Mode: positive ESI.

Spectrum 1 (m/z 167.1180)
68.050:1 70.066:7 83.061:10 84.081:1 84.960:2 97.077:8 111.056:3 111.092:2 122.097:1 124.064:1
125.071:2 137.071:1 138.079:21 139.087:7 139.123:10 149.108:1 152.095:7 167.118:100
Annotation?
Tentatively CCC(C)c1nccnc1OC (C9H14N2O, [M+H]+). Likely class: Diazines. (p = 0.69). Eluted at 2.0 min.
Ranked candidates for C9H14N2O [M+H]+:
CCC(C)c1nccnc1OC (69%)
not listed (31%)
Fragment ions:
70.066: C4H8N+
83.061: C4H7N2+
97.077: C5H9N2+
111.056: C5H7N2O+
111.092: C6H11N2+
125.071: C6H9N2O+
137.071: C7H9N2O+
138.079: C7H10N2O+•
139.087: C7H11N2O+
139.123: C8H15N2+
149.108: C9H13N2+
152.095: C8H12N2O+•
167.118: precursor

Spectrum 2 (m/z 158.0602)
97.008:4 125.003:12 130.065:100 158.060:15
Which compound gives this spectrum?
Tentatively Indole-3-acetic acid, O=C(O)Cc1c[nH]c2ccccc12 (C10H9NO2, [M+H-H2O]+). (p = 0.58). Eluted at 1.9 min.
Ranked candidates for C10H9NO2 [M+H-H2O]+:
Indole-3-acetic acid, O=C(O)Cc1c[nH]c2ccccc12 (58%)
not listed (42%)
Fragment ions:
130.065: C9H8N+
158.060: precursor

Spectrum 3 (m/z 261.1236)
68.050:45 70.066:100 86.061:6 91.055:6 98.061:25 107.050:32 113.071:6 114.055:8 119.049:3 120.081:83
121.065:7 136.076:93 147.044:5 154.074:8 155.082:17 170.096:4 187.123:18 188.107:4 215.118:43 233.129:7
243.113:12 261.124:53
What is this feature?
[M+H]+ of C14H16N2O3; probably cyclo(tyrosyl-prolyl), O=C1NC(Cc2ccc(O)cc2)C(=O)N2CCCC12 or a near isomer. (p = 0.89). Eluted at 1.7 min.
Ranked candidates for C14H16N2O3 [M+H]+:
cyclo(tyrosyl-prolyl), O=C1NC(Cc2ccc(O)cc2)C(=O)N2CCCC12 (89%)
not listed (11%)
Fragment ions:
68.050: C4H6N+
70.066: C4H8N+
86.061: C4H8NO+
91.055: C7H7+
98.061: C5H8NO+
107.050: C7H7O+
113.071: C5H9N2O+
114.055: C5H8NO2+
120.081: C8H10N+
121.065: C8H9O+
136.076: C8H10NO+
147.044: C9H7O2+
155.082: C7H11N2O2+
187.123: C12H15N2+
215.118: C13H15N2O+
233.129: C13H17N2O2+
243.113: C14H15N2O2+
261.124: precursor

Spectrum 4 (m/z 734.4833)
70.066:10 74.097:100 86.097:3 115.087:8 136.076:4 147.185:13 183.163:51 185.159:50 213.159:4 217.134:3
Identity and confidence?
Fragments with one fitting formula: 115.087 C5H11N2O+, 74.097 C4H12N+, 70.066 C4H8N+. Eluted at 2.4 min.

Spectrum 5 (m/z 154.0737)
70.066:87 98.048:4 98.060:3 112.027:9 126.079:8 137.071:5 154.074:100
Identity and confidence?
Neutral losses: C3H6 to 112.027. Fragments with one fitting formula: 137.071 C7H9N2O+. Eluted at 1.8 min.

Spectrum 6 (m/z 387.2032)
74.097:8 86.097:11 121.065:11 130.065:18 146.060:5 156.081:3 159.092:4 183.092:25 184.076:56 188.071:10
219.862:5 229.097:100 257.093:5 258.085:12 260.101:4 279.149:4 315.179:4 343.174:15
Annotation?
Tentative formulas, best first: C20H27N4O4+ (66% of fragment height). Fragments with one fitting formula: 130.065 C9H8N+, 121.065 C8H9O+, 86.097 C5H12N+. Commonly read as 130.065 (indole methylene), though other structures fit. Eluted at 2.6 min.

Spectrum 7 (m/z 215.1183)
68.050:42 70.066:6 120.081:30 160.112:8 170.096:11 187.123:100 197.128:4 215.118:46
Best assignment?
Ion formula probably C13H15N2O+. (p = 0.86). Eluted at 1.7 min.
Fragment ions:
68.050: C4H6N+
70.066: C4H8N+
120.081: C8H10N+
160.112: C11H14N+
170.096: C12H12N+
187.123: C12H15N2+
215.118: precursor

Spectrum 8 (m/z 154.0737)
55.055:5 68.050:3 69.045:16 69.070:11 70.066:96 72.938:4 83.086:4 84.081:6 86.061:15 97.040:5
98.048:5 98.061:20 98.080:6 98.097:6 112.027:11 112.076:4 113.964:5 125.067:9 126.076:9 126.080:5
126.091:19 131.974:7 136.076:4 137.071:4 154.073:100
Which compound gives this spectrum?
Neutral losses: C3H6 to 112.027. Fragments with one fitting formula: 98.061 C5H8NO+, 84.081 C5H10N+. Eluted at 1.7 min.

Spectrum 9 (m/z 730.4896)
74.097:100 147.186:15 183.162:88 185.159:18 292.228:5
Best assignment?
Tentative formulas, best first: C42H68NO9+ (68% of fragment height). If right, neutral C42H67NO9, [M+H]+. Assuming C42H68NO9+: peaks explained: 292.228 C18H30NO2+, 74.097 C4H12N+. Eluted at 1.8 min.

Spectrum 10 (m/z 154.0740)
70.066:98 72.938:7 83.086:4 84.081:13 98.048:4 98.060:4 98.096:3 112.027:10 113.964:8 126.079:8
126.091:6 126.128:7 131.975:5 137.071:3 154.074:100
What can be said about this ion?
Neutral losses: C3H6 to 112.027. Fragments with one fitting formula: 84.081 C5H10N+. Eluted at 2.0 min.

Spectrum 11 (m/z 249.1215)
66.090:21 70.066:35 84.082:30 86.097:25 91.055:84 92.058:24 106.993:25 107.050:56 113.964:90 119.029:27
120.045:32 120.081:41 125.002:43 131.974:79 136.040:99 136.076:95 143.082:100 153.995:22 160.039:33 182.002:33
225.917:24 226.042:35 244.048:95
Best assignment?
Fragments with one fitting formula: 143.082 C6H11N2O2+, 136.076 C8H10NO+, 120.081 C8H10N+, 107.050 C7H7O+, 91.055 C7H7+, 86.097 C5H12N+, 70.066 C4H8N+. Commonly read as 136.076 (tyrosine immonium), 120.081 (phenylalanine immonium), 91.055 (benzyl or tropylium), though other structures fit. Eluted at 2.2 min.

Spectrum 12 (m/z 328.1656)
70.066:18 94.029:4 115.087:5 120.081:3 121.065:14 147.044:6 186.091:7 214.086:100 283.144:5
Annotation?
Likely formula C18H21N3O3 ([M+H]+, ion C18H22N3O3+). This scan alone may not settle the call. (p = 0.75). Eluted at 2.4 min.
Fragment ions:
70.066: C4H8N+
115.087: C5H11N2O+
121.065: C8H9O+
147.044: C9H7O2+
186.091: C12H12NO+
214.086: C13H12NO2+
283.144: C17H19N2O2+

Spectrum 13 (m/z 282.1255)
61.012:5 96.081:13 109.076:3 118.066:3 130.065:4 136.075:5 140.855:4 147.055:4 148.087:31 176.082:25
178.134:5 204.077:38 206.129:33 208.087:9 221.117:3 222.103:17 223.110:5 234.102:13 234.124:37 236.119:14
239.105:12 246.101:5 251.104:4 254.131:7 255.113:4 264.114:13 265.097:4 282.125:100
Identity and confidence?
Likely formula C16H15N3O2 ([M+H]+, ion C16H16N3O2+). (p = 0.71). Eluted at 2.6 min.
Fragment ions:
96.081: C6H10N+
109.076: C6H9N2+
118.066: C8H8N+
130.065: C9H8N+
136.075: C8H10NO+
147.055: C8H7N2O+
148.087: C8H10N3+
176.082: C9H10N3O+
204.077: C10H10N3O2+
208.087: C13H10N3+
222.103: C14H12N3+
223.110: C14H13N3+•
236.119: C15H14N3+
239.105: C14H13N3O+•
255.113: C15H15N2O2+
264.114: C16H14N3O+
265.097: C16H13N2O2+
282.125: precursor

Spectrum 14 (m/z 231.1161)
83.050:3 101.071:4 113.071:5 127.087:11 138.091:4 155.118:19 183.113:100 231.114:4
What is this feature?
[M+H]+ of C10H18N2O2S; probably 3-(2-methylsulfanylethyl)-6-propan-2-ylpiperazine-2,5-dione, CSCCC1NC(=O)C(C(C)C)NC1=O or a near isomer. (p = 0.73). Eluted at 1.6 min.
Ranked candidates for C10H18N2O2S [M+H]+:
3-(2-methylsulfanylethyl)-6-propan-2-ylpiperazine-2,5-dione, CSCCC1NC(=O)C(C(C)C)NC1=O (73%)
not listed (27%)
Fragment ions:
113.071: C5H9N2O+
127.087: C6H11N2O+
155.118: C8H15N2O+
183.113: C9H15N2O2+

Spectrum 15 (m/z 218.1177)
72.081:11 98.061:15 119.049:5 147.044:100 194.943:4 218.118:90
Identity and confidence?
Tentatively 3-(4-hydroxyphenyl)-1-pyrrolidin-1-ylprop-2-en-1-one, O=C(C=Cc1ccc(O)cc1)N1CCCC1 (C13H15NO2, [M+H]+). (p = 0.64). Eluted at 2.5 min.
Ranked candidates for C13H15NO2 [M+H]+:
3-(4-hydroxyphenyl)-1-pyrrolidin-1-ylprop-2-en-1-one, O=C(C=Cc1ccc(O)cc1)N1CCCC1 (64%)
not listed (36%)
Fragment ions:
72.081: C4H10N+
98.061: C5H8NO+
119.049: C8H7O+
147.044: C9H7O2+
218.118: precursor

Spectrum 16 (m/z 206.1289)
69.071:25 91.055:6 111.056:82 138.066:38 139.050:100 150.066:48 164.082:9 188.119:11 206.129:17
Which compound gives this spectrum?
Likely formula C11H15N3O ([M+H]+, ion C11H16N3O+). (p = 0.83). Eluted at 2.2 min.
Ranked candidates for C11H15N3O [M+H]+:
5-methyl-N-[(E)-pent-3-enyl]pyrazine-2-carboxamide, CC=CCCNC(=O)c1cnc(C)cn1 (24%)
N-(1-cyclopropylethyl)-5-methylpyrazine-2-carboxamide, Cc1cnc(C(=O)NC(C)C2CC2)cn1 (4%)
not listed (72%)
Fragment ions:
69.071: C5H9+
91.055: C7H7+
111.056: C5H7N2O+
138.066: C6H8N3O+
150.066: C7H8N3O+
164.082: C8H10N3O+
188.119: C11H14N3+
206.129: precursor

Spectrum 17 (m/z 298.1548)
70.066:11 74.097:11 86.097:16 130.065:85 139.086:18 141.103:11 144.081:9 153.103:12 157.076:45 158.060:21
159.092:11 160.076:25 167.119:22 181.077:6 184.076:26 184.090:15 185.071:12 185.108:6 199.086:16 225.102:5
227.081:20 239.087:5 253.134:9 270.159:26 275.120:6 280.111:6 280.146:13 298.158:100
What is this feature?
Neutral losses: CH3NO to 253.134. Fragments with one fitting formula: 167.119 C9H15N2O+, 159.092 C10H11N2+, 158.060 C10H8NO+, 157.076 C10H9N2+, 153.103 C8H13N2O+, 144.081 C10H10N+, 141.103 C7H13N2O+, 139.086 C7H11N2O+, 130.065 C9H8N+, 86.097 C5H12N+. Commonly read as 130.065 (indole methylene), though other structures fit. Eluted at 2.4 min.

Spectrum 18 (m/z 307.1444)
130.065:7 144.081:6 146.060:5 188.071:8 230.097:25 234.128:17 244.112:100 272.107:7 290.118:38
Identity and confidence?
Likely O=C(O)C1Cc2c([nH]c3ccccc23)C(Cc2ccccc2)N1 (C19H18N2O2, [M+H]+). (p = 0.70). Eluted at 2.4 min.
Ranked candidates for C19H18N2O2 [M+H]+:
O=C(O)C1Cc2c([nH]c3ccccc23)C(Cc2ccccc2)N1 (70%)
not listed (30%)
Fragment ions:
130.065: C9H8N+ indolylmethyl (quinolinium)
144.081: C10H10N+
146.060: C9H8NO+
188.071: C11H10NO2+
230.097: C17H12N+
234.128: C17H16N+
244.112: C18H14N+
272.107: C19H14NO+
290.118: C19H16NO2+

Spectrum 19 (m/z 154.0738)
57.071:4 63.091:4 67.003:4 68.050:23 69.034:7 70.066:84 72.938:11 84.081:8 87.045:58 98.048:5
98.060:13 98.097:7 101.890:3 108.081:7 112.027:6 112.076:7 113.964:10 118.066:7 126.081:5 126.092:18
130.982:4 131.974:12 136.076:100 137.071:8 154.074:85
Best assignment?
Fragments with one fitting formula: 137.071 C7H9N2O+, 112.076 C6H10NO+, 108.081 C7H10N+, 98.060 C5H8NO+, 87.045 C4H7O2+, 84.081 C5H10N+. Eluted at 2.1 min.

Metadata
Organism or sample type: Bacillus subtilis
Treatment: untreated control
Data set: ChemProp2-Xenobiotic Metabolism
Keywords: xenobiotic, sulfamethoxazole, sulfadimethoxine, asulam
